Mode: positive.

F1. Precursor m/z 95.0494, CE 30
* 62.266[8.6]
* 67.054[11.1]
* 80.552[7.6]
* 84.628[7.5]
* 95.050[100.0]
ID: Composition C6H7O+; not identified further. This scan alone may not settle the call. RT = 6.5 min

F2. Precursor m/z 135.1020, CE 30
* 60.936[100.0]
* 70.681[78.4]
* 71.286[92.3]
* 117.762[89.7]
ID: Composition C6H15O3+; not identified further. This scan alone may not settle the call. Some main peaks are unassigned, so the spectrum may be mixed. RT = 6.4 min

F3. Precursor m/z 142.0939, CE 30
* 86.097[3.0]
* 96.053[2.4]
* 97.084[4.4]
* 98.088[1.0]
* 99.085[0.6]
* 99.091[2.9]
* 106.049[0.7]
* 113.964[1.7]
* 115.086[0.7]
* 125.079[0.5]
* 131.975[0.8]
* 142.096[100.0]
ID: Precursor loses C2H6O to 96.053. The spectrum may be mixed. RT = 6.4 min

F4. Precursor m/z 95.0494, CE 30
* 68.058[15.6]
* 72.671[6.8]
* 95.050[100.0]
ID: Tentative composition C6H7O+. This scan alone may not settle the call. RT = 6.3 min

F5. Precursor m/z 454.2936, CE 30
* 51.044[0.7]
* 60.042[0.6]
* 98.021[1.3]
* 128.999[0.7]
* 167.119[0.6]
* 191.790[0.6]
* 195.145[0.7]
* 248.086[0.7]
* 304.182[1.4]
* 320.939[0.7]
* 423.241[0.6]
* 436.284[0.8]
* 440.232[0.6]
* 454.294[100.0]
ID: Composition C26H41NNaO4+; not identified further. This ion alone may not settle the call. RT = 6.4 min

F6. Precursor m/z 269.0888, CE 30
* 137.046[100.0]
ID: Likely formula C10H12N4O5 ([M+H]+, ion C10H13N4O5+). This scan alone may not settle the call. Confidence 0.71. RT = 6.4 min.
Possible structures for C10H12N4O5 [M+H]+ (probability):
  Inosine, O=c1nc[nH]c2c1ncn2C1OC(CO)C(O)C1O: 0.37
  Allopurinol riboside, OCC1OC(n2ncc3c(O)ncnc32)C(O)C1O: 0.11
  2-(6-hydroxypurin-9-yl)oxane-3,4,5-triol, Oc1ncnc2c1ncn2C1OCC(O)C(O)C1O: 0.04
  not listed: 0.48
Peak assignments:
  137.046 C5H5N4O+

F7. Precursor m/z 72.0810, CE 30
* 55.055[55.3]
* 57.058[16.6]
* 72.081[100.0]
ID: Composition C4H10N+; not identified further. Confidence 1.00. RT = 6.4 min.
Peak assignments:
  72.081 C4H10N+ precursor
  55.055 C4H7+

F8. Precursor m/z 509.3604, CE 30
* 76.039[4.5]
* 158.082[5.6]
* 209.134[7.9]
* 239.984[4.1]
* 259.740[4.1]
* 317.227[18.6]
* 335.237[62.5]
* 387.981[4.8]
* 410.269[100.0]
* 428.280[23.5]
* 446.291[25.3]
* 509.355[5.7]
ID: Tentative composition C28H49N2O6+. Confidence 0.53. RT = 6.4 min.
Peak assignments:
  509.355 C28H49N2O6+ precursor
  446.291 C26H40NO5+
  428.280 C26H38NO4+
  410.269 C26H36NO3+
  158.082 C7H12NO3+
  76.039 C2H6NO2+

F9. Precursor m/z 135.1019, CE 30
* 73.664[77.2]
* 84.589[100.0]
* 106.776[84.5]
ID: Composition C6H15O3+; not identified further. This scan alone may not settle the call. Some main peaks are unassigned, so the spectrum may be mixed. RT = 6.4 min

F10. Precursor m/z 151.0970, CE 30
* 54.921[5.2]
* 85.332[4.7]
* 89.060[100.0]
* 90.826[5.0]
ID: Likely formula C6H14O4 ([M+H]+, ion C6H15O4+). This scan alone may not settle the call. Confidence 0.83. RT = 6.4 min.
Possible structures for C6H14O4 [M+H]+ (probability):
  Triethylene glycol, OCCOCCOCCO: 0.37
  not listed: 0.63
Peak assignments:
  89.060 C4H9O2+

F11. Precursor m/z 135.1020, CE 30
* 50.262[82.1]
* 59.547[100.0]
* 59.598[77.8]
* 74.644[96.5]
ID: Composition C6H15O3+; not identified further. This scan alone may not settle the call. Some main peaks are unassigned, so the spectrum may be mixed. RT = 6.5 min

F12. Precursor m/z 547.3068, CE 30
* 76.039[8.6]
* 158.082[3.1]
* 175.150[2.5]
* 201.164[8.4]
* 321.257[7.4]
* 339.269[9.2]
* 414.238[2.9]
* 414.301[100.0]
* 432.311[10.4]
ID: Composition C26H47N2O8S+; not identified further. RT = 6.4 min

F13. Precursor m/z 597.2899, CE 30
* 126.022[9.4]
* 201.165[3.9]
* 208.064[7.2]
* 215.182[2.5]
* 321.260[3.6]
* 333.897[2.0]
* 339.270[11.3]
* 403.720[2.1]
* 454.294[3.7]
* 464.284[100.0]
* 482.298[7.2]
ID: Composition C26H49N2O9S2+; not identified further. RT = 6.5 min

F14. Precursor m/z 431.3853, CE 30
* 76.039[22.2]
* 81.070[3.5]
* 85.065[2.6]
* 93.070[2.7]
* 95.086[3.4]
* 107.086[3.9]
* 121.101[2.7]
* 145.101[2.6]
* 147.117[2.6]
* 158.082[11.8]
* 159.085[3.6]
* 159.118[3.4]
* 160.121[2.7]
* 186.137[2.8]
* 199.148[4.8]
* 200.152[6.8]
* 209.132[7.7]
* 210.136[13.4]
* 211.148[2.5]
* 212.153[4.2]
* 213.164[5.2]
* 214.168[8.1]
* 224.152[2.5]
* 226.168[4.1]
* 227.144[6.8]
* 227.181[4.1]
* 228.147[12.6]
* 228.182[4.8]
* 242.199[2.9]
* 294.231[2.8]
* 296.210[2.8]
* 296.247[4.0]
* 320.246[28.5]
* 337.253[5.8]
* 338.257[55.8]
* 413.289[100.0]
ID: By mass alone: 158.082 C7H12NO3+, 76.039 C2H6NO2+. The spectrum may be mixed. RT = 6.3 min

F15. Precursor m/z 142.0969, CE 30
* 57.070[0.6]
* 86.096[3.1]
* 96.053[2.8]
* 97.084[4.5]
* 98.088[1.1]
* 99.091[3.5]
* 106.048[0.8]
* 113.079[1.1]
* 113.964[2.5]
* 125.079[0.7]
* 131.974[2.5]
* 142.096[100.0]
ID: Precursor loses HNCO to 99.091. By mass alone: 86.096 C5H12N+, 57.070 C4H9+. Possible markers: 86.096 (leucine or isoleucine immonium). The spectrum may be mixed. RT = 6.4 min

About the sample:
Organism or sample type: Homo sapiens
Acquired on: Thermo Q Exactive Plus Orbitrap
This injection: material: jejunum lumen supernatant; method: HILIC, positive mode; time: time point 19; factor: Time point 19
Study: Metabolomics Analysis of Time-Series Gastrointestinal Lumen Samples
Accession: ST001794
